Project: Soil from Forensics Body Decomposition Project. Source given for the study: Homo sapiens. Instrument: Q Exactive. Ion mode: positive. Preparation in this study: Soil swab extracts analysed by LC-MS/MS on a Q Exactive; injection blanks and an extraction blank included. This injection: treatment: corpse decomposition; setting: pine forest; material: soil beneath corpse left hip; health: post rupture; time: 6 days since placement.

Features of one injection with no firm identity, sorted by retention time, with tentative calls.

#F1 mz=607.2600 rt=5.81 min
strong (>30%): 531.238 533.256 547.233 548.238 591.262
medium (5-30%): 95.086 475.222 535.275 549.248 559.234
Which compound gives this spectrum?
Low-mass fragments fit 95.086 C7H11+.

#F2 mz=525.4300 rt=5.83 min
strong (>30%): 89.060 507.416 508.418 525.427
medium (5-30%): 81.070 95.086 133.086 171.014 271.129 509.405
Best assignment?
Low-mass fragments fit 95.086 C7H11+, 89.060 C4H9O2+, 81.070 C6H9+.

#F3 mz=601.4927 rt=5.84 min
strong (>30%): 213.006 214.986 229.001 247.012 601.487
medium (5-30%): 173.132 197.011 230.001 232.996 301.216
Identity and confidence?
Low-mass fragments fit 173.132 C13H17+.

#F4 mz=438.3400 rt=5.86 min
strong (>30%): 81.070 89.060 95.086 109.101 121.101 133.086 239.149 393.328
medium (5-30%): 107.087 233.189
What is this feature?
Low-mass fragments fit 121.101 C9H13+, 109.101 C8H13+, 95.086 C7H11+, 89.060 C4H9O2+, 81.070 C6H9+. Tentative formulas, best first: C22H48NO7+ (78% of fragment height).

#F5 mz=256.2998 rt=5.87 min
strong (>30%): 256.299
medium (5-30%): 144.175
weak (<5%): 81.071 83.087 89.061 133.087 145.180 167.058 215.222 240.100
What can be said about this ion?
Composition C17H38N+; not identified further. Likely class: Organonitrogen compounds. A better scan would help confirm this.
Peak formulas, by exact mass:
- m/z 256.299 C17H38N+ (precursor)
- m/z 144.175 C9H22N+
- m/z 83.087 C6H11+

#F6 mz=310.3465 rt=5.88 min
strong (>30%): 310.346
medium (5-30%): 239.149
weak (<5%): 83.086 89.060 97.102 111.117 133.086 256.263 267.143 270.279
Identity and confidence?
Low-mass fragments fit 111.117 C8H15+, 97.102 C7H13+, 89.060 C4H9O2+, 83.086 C6H11+.

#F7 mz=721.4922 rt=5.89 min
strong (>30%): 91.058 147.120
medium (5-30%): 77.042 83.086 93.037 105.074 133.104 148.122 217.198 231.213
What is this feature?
Low-mass fragments fit 83.086 C6H11+.

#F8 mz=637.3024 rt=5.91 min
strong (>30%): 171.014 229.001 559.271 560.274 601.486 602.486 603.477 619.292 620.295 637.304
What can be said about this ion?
Ion formula probably C37H41N4O6+. A better scan would help confirm this.

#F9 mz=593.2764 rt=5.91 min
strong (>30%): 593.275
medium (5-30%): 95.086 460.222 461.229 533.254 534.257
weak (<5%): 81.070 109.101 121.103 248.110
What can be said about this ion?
Low-mass fragments fit 109.101 C8H13+, 95.086 C7H11+, 81.070 C6H9+.

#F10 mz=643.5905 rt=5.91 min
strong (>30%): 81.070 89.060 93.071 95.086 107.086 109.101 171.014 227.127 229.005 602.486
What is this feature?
Low-mass fragments fit 109.101 C8H13+, 107.086 C8H11+, 95.086 C7H11+, 89.060 C4H9O2+, 81.070 C6H9+.

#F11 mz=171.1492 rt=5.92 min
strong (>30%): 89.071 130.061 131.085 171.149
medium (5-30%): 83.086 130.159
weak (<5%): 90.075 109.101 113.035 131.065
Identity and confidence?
Composition C9H19N2O+; not identified further. A better scan would help confirm this.

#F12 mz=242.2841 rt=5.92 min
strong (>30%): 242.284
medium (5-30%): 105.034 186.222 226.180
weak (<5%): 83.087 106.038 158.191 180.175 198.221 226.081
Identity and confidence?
Ion formula probably C16H36N+. A better scan would help confirm this.

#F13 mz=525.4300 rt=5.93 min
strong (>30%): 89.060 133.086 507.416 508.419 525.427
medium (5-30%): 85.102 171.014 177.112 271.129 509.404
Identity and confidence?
Low-mass fragments fit 89.060 C4H9O2+, 85.102 C6H13+.

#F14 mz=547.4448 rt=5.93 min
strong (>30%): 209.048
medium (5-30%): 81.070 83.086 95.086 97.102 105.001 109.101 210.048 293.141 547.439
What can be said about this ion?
Low-mass fragments fit 109.101 C8H13+, 97.102 C7H13+, 95.086 C7H11+, 83.086 C6H11+, 81.070 C6H9+.

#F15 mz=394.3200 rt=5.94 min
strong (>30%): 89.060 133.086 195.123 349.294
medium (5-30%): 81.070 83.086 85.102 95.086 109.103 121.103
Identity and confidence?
Low-mass fragments fit 95.086 C7H11+, 89.060 C4H9O2+, 83.086 C6H11+, 81.070 C6H9+.
